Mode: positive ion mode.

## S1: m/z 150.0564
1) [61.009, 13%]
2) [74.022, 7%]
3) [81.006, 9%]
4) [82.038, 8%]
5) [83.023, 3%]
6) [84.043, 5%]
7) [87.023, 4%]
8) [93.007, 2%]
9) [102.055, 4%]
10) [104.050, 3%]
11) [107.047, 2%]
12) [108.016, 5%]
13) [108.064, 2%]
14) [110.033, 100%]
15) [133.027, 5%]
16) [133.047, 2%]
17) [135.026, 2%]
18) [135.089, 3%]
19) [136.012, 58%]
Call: Ion formula probably C5H12NO2S+. Much of the strong signal is not assigned to this ion. RT 19 s.

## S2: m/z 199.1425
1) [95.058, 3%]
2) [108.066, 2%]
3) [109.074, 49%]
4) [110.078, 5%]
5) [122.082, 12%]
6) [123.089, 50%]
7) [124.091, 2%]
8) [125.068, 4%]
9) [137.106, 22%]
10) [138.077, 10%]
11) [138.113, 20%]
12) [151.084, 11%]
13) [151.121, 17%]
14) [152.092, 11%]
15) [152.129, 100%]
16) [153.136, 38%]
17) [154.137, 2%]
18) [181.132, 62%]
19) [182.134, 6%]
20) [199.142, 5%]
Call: C10H19N2O2+; most likely C10H18N2O2 as [M+H]+. No structure assigned. RT 25 s.
Peak assignments: 109.074 = C6H9N2+ loss of C4H10O2; 123.089 = C7H11N2+ loss of C3H8O2; 125.068 = C6H9N2O+ loss of C4H10O; 137.106 = C8H13N2+ loss of C2H6O2; 151.084 = C8H11N2O+ loss of C2H8O; 151.121 = C9H15N2+ loss of CH4O2; 153.136 = C9H17N2+ loss of CH2O2; 181.132 = C10H17N2O+ loss of H2O; 199.142 = C10H19N2O2+ (precursor)

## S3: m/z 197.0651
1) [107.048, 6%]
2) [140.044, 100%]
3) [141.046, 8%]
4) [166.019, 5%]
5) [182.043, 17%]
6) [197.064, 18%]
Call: [M+H]+ of C7H8N4O3; best candidate, uncertain: 1,7-dimethyluric acid, Cn1c(=O)[nH]c2[nH]c(=O)n(C)c2c1=O. RT 46 s.
Peak assignments: 140.044 = C5H6N3O2+ loss of C2H3NO; 197.064 = C7H9N4O3+ (precursor)
Structure candidates for C7H8N4O3 [M+H]+, most likely first: 1,7-dimethyluric acid, Cn1c(=O)[nH]c2[nH]c(=O)n(C)c2c1=O 59%; 6,8-dihydroxy-3,7-dimethylpurin-2-one, Cn1c(=O)[nH]c(=O)c2c1[nH]c(=O)n2C 3%; something else 38%

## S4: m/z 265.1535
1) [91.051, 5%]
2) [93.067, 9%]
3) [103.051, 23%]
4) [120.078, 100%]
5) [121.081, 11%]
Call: [M+H]+ of C14H20N2O3; a weak lead is Phenylalanylvaline, CC(C)C(NC(=O)C(N)Cc1ccccc1)C(=O)O or something close to it. RT 87 s.
Peak assignments: 91.051 = C2H7N2O2+; 93.067 = C7H9+; 103.051 = C3H7N2O2+; 120.078 = C8H10N+
Structure candidates for C14H20N2O3 [M+H]+, most likely first: Phenylalanylvaline, CC(C)C(NC(=O)C(N)Cc1ccccc1)C(=O)O 67%; something else 33%

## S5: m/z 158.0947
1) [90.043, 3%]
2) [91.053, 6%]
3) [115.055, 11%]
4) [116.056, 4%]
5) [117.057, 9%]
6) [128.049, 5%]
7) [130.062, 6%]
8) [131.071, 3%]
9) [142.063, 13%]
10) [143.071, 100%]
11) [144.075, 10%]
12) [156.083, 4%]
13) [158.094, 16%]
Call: C11H12N+; most likely C11H11N as [M+H]+. No structure assigned. RT 104 s.
Peak assignments: 91.053 = C7H7+ loss of C4H5N; 115.055 = C9H7+ loss of C2H5N; 128.049 = C9H6N+ loss of C2H6; 142.063 = C10H8N+ loss of CH4; 158.094 = C11H12N+ (precursor)

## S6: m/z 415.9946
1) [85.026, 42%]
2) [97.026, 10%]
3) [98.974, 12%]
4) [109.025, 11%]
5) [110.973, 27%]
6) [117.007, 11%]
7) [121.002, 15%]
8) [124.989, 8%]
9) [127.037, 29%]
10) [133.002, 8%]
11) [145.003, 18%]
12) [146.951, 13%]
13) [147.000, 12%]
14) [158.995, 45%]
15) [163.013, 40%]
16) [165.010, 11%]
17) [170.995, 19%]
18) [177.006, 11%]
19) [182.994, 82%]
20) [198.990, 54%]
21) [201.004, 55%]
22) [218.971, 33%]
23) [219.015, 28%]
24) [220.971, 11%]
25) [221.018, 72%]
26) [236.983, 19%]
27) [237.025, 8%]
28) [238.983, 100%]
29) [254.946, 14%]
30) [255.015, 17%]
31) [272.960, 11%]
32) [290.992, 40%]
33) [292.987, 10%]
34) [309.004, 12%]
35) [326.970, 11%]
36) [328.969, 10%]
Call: Reads as metal adduct ion. RT 147 s.

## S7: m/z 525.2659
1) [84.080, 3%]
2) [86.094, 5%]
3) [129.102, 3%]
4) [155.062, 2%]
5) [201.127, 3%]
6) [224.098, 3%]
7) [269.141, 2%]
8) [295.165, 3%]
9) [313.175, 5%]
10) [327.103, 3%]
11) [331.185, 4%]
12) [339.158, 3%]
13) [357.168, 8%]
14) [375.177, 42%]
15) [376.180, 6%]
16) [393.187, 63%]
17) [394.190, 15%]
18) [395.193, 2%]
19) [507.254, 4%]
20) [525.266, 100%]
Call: Ion formula probably C25H42NaO10+. RT 166 s.
Peak assignments: 201.127 = C14H17O+; 313.175 = C18H26NaO3+; 331.185 = C18H28NaO4+; 339.158 = C14H27O9+; 375.177 = C19H28NaO6+; 393.187 = C19H30NaO7+; 507.254 = C25H40NaO9+ loss of H2O; 525.266 = C25H42NaO10+ (precursor)

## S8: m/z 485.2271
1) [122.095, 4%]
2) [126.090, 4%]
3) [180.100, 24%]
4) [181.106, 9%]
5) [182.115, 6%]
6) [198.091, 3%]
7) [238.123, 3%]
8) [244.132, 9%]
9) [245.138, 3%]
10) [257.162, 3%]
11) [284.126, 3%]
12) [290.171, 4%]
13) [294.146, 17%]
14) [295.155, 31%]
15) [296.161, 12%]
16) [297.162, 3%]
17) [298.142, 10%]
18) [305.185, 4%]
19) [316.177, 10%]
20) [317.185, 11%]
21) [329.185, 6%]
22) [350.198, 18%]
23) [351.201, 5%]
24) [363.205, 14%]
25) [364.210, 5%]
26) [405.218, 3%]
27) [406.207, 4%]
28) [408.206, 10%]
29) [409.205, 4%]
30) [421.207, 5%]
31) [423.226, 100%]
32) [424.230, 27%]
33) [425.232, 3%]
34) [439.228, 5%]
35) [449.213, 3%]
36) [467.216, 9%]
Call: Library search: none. Tentative formulas, best first: C26H33N2O7+ (score 0.31, explains 100%). RT 178 s.

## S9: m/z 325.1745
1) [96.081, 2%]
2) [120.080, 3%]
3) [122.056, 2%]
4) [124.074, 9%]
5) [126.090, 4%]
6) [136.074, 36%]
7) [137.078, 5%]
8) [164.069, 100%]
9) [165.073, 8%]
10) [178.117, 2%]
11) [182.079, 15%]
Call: Ion formula probably C16H25N2O5+. The call may need more than this one scan. RT 186 s.
Peak assignments: 124.074 = C7H10NO+; 136.074 = C8H10NO+; 164.069 = C9H10NO2+; 182.079 = C9H12NO3+

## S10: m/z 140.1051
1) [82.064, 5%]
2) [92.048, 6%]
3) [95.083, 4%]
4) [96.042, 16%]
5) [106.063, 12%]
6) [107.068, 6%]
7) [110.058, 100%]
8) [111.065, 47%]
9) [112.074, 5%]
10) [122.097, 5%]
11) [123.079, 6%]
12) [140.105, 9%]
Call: C8H14NO+; most likely C8H13NO as [M+H]+. No structure assigned. RT 187 s.
Peak assignments: 82.064 = C5H8N+ loss of C3H6O; 92.048 = C6H6N+ loss of C2H8O; 96.042 = C5H6NO+ loss of C3H8; 106.063 = C7H8N+ loss of CH6O; 110.058 = C6H8NO+ loss of C2H6; 112.074 = C6H10NO+ loss of C2H4; 122.097 = C8H12N+ loss of H2O; 123.079 = C8H11O+ loss of NH3; 140.105 = C8H14NO+ (precursor)

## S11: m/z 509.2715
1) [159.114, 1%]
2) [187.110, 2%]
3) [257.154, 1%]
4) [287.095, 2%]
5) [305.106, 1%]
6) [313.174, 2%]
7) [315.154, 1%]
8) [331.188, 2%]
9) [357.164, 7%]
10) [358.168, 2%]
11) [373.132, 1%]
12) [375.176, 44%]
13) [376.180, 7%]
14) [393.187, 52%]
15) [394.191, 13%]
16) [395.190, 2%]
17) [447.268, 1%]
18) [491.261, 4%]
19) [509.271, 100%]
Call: Ion formula probably C25H42NaO9+. RT 215 s.
Peak assignments: 313.174 = C18H26NaO3+; 375.176 = C19H28NaO6+; 393.187 = C19H30NaO7+; 491.261 = C25H40NaO8+ loss of H2O; 509.271 = C25H42NaO9+ (precursor)
Structure candidates for C25H42O9 [M+Na]+, most likely first: CCC(C)(C)C(=O)OC1CC(C)(O)C(O)C2=CC(O)C(C)C(CCC(O)CC(O)CC(=O)O)C21 22%; something else 78%

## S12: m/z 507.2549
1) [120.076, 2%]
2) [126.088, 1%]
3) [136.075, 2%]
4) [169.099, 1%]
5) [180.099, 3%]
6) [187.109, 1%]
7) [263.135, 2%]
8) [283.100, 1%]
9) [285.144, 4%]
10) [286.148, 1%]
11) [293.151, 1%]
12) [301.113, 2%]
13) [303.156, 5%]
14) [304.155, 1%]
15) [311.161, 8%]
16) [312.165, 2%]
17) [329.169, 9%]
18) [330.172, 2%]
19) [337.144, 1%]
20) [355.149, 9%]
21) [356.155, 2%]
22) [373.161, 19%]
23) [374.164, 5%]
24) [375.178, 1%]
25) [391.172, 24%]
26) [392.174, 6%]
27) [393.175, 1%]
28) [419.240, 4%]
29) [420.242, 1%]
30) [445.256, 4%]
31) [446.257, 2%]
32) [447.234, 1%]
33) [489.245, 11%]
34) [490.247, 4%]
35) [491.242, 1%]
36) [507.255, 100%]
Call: C25H40NaO9+; most likely C25H40O9 as [M+Na]+. No structure assigned. This scan alone may not settle the call. RT 221 s.
Peak assignments: 283.100 = C10H19O9+; 285.144 = C16H22NaO3+; 311.161 = C18H24NaO3+; 329.169 = C18H26NaO4+; 373.161 = C19H26NaO6+; 375.178 = C19H28NaO6+; 391.172 = C19H28NaO7+; 445.256 = C24H38NaO6+ loss of CH2O3; 489.245 = C25H38NaO8+ loss of H2O; 507.255 = C25H40NaO9+ (precursor)

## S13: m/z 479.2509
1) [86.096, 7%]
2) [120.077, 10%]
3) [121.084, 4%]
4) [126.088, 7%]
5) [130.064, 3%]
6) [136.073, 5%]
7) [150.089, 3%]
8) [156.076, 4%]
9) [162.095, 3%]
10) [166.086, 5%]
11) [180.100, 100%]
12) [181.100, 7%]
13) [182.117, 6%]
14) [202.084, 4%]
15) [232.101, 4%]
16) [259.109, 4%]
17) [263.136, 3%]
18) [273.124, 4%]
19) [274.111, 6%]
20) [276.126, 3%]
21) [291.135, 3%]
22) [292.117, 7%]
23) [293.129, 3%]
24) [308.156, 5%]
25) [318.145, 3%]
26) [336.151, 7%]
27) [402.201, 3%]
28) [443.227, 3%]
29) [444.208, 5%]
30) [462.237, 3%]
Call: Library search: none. Tentative formulas, best first: C28H35N2O5+ (score 0.10, explains 95%). Low-mass fragments fit 86.096 C5H12N+. RT 223 s.

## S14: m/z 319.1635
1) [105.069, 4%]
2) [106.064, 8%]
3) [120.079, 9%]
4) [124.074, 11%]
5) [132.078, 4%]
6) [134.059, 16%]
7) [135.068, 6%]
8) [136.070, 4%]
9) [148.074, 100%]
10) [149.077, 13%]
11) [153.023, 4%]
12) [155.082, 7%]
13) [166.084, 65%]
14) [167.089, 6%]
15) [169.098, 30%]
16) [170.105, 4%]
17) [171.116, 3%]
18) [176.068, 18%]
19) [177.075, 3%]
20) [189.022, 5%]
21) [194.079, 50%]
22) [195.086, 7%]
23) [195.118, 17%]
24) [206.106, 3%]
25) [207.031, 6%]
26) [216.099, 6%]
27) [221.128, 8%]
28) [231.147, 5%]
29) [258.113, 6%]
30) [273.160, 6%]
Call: C17H23N2O4+; most likely C17H22N2O4 as [M+H]+. No structure assigned. RT 226 s.
Peak assignments: 105.069 = C8H9+; 106.064 = C7H8N+; 120.079 = C8H10N+; 124.074 = C7H10NO+; 132.078 = C9H10N+; 134.059 = C8H8NO+; 148.074 = C9H10NO+; 155.082 = C7H11N2O2+; 166.084 = C9H12NO2+; 169.098 = C13H13+; 176.068 = C10H10NO2+; 194.079 = C10H12NO3+; 216.099 = C13H14NO2+; 221.128 = C12H17N2O2+ loss of C5H6O2; 231.147 = C14H19N2O+ loss of C3H4O3; 273.160 = C16H21N2O2+ loss of CH2O2

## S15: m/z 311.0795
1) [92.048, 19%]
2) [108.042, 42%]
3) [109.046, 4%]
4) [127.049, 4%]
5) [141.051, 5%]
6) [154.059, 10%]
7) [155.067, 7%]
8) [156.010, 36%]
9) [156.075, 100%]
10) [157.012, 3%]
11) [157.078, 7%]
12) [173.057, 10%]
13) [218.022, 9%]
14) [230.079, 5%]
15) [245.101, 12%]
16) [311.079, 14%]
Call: [M+H]+ of C12H14N4O4S, probably Sulfadimethoxine, COc1cc(NS(=O)(=O)c2ccc(N)cc2)nc(OC)n1. RT 228 s.
Peak assignments: 92.048 = C6H6N+ from *c1ccc(N)cc1; 108.042 = C6H6NO+; 127.049 = C5H7N2O2+; 154.059 = C6H8N3O2+ from *Nc1cc(OC)nc(OC)n1; 156.010 = C6H6NO2S+ from *S(=O)(=O)c1ccc(N)cc1; 156.075 = C6H10N3O2+ from *Nc1cc(OC)nc(OC)n1; 218.022 = C6H8N3O4S+ from *S(=O)(=O)Nc1cc(OC)nc(OC)n1; 245.101 = C12H13N4O2+ loss of H2O2S; 311.079 = C12H15N4O4S+ (precursor)
Structure candidates for C12H14N4O4S [M+H]+, most likely first: Sulfadimethoxine, COc1cc(NS(=O)(=O)c2ccc(N)cc2)nc(OC)n1 79%; sulphamoprine, COc1cc(OC)nc(NS(=O)(=O)c2ccc(N)cc2)n1 9%; Sulfadoxine, COc1ncnc(NS(=O)(=O)c2ccc(N)cc2)c1OC 5%; something else 7%

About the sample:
Sample origin: Homo sapiens
Mass spectrometer: maXis
Preparation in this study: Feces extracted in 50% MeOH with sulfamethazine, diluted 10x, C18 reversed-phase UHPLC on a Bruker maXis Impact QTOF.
Sample metadata: method: C18 RP-UHPLC, Bruker maXis Impact; extract: 50% methanol; clinical group: HIV infection with opioid and methamphetamine addiction; material: feces; treatment: no buffer
Data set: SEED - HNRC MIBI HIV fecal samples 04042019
Keywords: CMI, SEED, HIV, fecal, Human
Repository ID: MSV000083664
